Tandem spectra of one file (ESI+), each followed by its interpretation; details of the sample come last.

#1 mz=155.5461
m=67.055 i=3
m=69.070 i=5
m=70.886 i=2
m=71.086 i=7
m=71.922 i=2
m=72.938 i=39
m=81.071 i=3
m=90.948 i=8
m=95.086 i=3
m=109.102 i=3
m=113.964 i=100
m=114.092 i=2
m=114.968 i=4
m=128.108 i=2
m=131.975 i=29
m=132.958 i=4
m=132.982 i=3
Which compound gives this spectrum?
Likely inorganic or metal-containing ion. Confidence 0.65. RT = 8.8 min

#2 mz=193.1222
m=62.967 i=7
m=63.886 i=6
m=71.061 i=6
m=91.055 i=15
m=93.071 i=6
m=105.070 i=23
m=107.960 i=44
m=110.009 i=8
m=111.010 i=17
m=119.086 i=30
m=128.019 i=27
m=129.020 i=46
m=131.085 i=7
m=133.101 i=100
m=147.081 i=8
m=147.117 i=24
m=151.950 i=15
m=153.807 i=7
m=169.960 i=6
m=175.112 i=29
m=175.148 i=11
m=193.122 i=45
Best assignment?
[M+H-H2O]+ of C12H18O3; best candidate, uncertain: Jasmonic acid, CCC=CCC1C(=O)CCC1CC(=O)O. Confidence 0.56. RT = 10.7 min.
Chance of each structure: Jasmonic acid, CCC=CCC1C(=O)CCC1CC(=O)O as [M+H-H2O]+, p=0.56 | 3a,4,5,5a,6,7,8,9b-octahydro-3H-benzo[g][1]benzofuran-2-one, O=C1CC2CCC3CCCC=C3C2O1 as [M+H]+, p=0.04 | C=C1CC2CCCC3CC(=O)OC23C1 as [M+H]+, p=0.04 | other, p=0.36

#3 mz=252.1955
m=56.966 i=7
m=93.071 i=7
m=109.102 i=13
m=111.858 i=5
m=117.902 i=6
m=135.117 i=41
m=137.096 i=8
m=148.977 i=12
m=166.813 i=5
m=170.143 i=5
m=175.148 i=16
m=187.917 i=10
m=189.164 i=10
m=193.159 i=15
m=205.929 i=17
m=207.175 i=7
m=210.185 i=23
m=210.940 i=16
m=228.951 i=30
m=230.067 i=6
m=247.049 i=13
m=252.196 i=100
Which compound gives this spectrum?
The ion is C15H26NO2+. RT = 8.6 min

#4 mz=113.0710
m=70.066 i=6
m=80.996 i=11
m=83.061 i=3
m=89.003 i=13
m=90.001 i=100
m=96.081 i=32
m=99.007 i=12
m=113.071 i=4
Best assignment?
Tentative composition C5H9N2O+. This spectrum alone may not be enough to confirm it. Some main peaks are unassigned, so the spectrum may be mixed. RT = 10.6 min

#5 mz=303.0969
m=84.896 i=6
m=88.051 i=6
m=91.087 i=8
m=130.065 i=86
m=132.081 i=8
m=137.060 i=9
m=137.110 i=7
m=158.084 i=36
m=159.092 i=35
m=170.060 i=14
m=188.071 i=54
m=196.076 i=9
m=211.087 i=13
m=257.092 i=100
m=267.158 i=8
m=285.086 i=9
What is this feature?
Main product ions: 188.071 C11H10NO2+, 170.060 C11H8NO+, 159.092 C10H11N2+, 130.065 C9H8N+. Ion C15H15N2O5+, likely [M+H]+ of C15H14N2O5; structure open. Class: Carboxylic acids and derivatives. Confidence 0.98. RT = 9.2 min.
Chance of each structure for C15H14N2O5 [M+H]+: O=C(O)C=CC(=O)NC(Cc1c[nH]c2ccccc12)C(=O)O (in silico), p=0.12 | other, p=0.88

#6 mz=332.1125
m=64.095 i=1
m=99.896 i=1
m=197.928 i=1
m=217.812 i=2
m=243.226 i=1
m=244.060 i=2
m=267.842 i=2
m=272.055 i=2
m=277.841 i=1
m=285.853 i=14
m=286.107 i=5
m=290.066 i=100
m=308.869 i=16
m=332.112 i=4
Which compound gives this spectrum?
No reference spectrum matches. Formula candidates: C17H18NO6+, score 0.94. The first would be C17H17NO6 as [M+H]+. Under C17H18NO6+: peaks explained: 290.066 C14H12NO6+, 286.107 C16H16NO4+. Losses from the precursor: C3H6 to 290.066. RT = 10.7 min

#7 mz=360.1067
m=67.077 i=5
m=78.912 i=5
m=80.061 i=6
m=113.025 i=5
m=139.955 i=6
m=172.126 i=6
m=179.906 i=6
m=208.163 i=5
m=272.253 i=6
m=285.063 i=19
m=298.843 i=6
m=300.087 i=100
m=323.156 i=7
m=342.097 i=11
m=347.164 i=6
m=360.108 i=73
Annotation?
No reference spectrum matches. No formula scored well. Losses from the precursor: H2O to 342.097, C2H4O2 to 300.087. RT = 10.5 min

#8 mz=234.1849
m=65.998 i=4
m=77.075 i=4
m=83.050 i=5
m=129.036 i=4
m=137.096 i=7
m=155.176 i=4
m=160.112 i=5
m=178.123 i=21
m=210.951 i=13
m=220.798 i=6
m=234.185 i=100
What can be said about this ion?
Fragments: 178.123 C11H16NO+, 160.112 C11H14N+, 137.096 C9H13O+, 83.050 C5H7O+, 65.998 C3NO+. Ion C15H24NO+, likely [M+H]+ of C15H23NO; structure open. Confidence 0.80. RT = 8.6 min.
Chance of each structure for C15H23NO [M+H]+: 2-(2,2,4,7-tetramethyl-3,4-dihydroquinolin-1-yl)ethanol, Cc1ccc2c(c1)N(CCO)C(C)(C)CC2C, p=0.15 | other, p=0.85

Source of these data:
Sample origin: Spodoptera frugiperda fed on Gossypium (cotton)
Instrument: Q Exactive
Preparation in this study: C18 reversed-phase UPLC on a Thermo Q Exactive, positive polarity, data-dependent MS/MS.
Material: larval faeces
Method: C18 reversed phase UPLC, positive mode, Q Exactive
Dataset: Massive Cotton pos gutcontent faeces
Accession: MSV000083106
